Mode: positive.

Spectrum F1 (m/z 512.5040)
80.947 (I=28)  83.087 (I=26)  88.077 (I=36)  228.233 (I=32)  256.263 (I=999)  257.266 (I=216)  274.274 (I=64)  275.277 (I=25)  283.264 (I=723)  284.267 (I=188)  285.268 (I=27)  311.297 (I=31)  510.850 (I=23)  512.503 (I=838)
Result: Composition C32H66NO3+; not identified further. This scan alone may not settle the call. (p = 0.96). Observed at 9.2 min.
Fragment ions: 256.263: C16H34NO+ | 274.274: C16H36NO2+ | 283.264: C18H35O2+ | 512.503: precursor

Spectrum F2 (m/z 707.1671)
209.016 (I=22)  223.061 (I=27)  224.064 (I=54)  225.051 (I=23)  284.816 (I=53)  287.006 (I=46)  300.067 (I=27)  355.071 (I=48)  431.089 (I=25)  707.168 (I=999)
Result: Likely siloxane background ion. This scan alone may not settle the call. (p = 0.93). Observed at 9.5 min.

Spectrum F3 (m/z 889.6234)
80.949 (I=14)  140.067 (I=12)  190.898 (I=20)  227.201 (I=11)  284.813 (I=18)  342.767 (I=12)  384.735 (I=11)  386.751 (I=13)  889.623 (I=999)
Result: Ion formula probably C46H90NaO14+. This scan alone may not settle the call. Observed at 9.7 min.

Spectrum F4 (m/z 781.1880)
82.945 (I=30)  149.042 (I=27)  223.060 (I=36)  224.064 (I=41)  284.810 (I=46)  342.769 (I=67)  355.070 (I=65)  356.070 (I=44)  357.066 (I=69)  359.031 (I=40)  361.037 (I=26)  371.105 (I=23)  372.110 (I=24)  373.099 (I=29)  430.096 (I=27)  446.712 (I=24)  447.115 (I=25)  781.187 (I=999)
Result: Likely siloxane background ion. This scan alone may not settle the call. (p = 0.93). Observed at 9.9 min.

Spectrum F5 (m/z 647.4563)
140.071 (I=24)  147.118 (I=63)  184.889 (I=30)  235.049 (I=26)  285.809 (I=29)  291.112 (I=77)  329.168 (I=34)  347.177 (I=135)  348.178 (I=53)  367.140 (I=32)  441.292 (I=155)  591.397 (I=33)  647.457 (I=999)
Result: Ion formula probably C42H64O3P+. This scan alone may not settle the call. Observed at 10.0 min.

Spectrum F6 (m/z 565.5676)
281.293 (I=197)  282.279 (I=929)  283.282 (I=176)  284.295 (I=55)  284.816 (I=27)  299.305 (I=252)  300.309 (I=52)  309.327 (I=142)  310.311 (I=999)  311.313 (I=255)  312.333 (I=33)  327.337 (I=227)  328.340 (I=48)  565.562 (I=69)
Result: Likely N-[2-(hexadecanoylamino)ethyl]octadecanamide, CCCCCCCCCCCCCCCCCC(=O)NCCNC(=O)CCCCCCCCCCCCCCC or a close isomer (C36H72N2O2, [M+H]+). Likely class: Fatty Acyls. (p = 0.73). Observed at 10.4 min.
Fragment ions: 282.279: C18H36NO+ | 284.295: C18H38NO+ | 299.305: C18H39N2O+ | 309.327: C20H41N2+ | 310.311: C20H40NO+ | 327.337: C20H43N2O+ | 565.562: precursor
Chance of each structure for C36H72N2O2 [M+H]+: N-[2-(hexadecanoylamino)ethyl]octadecanamide, CCCCCCCCCCCCCCCCCC(=O)NCCNC(=O)CCCCCCCCCCCCCCC 73% | something else 27%

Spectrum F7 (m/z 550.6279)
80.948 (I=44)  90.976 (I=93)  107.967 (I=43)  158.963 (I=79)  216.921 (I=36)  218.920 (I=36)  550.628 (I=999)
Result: Likely inorganic or metal-containing ion. (p = 0.80). Observed at 11.4 min.

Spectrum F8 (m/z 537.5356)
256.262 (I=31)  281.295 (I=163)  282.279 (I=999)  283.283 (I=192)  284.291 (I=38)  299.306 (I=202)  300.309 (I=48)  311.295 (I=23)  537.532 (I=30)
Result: [M+H]+ of C34H68N2O2; a weak lead is N-[2-(hexadecanoylamino)ethyl]hexadecanamide, CCCCCCCCCCCCCCCC(=O)NCCNC(=O)CCCCCCCCCCCCCCC or something close to it. Likely class: Fatty Acyls. (p = 0.68). Observed at 11.8 min.
Fragment ions: 281.295: C18H37N2+ | 282.279: C18H36NO+ | 299.306: C18H39N2O+ | 537.532: precursor
Chance of each structure for C34H68N2O2 [M+H]+: N-[2-(hexadecanoylamino)ethyl]hexadecanamide, CCCCCCCCCCCCCCCC(=O)NCCNC(=O)CCCCCCCCCCCCCCC 68% | something else 32%

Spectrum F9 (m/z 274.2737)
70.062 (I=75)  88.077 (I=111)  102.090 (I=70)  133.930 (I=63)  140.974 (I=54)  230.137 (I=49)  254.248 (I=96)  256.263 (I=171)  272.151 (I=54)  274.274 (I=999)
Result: [M+H]+ of C16H35NO2; a weak lead is Lauryldiethanolamine, CCCCCCCCCCCCN(CCO)CCO or something close to it. Observed at 11.9 min.

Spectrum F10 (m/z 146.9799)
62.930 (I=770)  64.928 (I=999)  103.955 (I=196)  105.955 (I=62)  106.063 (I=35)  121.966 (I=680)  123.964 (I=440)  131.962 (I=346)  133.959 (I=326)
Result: Likely inorganic or metal-containing ion. (p = 0.80). Observed at 12.1 min.

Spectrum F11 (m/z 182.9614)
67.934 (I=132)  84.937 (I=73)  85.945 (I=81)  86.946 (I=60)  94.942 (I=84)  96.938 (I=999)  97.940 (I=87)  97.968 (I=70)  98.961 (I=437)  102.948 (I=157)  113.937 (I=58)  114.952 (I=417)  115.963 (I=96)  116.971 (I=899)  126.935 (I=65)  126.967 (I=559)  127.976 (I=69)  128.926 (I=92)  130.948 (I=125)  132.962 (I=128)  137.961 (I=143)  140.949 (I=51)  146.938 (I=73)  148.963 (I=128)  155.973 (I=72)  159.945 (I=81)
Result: Likely inorganic or metal-containing ion. (p = 0.80). Observed at 12.2 min.

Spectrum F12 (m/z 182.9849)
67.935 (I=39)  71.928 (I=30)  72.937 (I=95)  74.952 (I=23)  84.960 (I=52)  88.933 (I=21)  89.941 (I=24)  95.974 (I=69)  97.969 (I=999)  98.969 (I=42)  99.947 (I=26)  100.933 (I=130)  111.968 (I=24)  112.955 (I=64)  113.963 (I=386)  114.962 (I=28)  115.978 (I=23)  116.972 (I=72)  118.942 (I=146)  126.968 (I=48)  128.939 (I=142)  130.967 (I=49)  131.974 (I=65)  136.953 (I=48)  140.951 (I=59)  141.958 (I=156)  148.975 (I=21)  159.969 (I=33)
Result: Likely inorganic or metal-containing ion. (p = 0.80). Observed at 12.4 min.

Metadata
Source given for the study: Marine Sediment
Instrument: impact
Method: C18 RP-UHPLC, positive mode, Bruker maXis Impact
Material: marine reef sediment
Extract: 50% methanol
Project: SEED Sediment Samples Dec 2018
MassIVE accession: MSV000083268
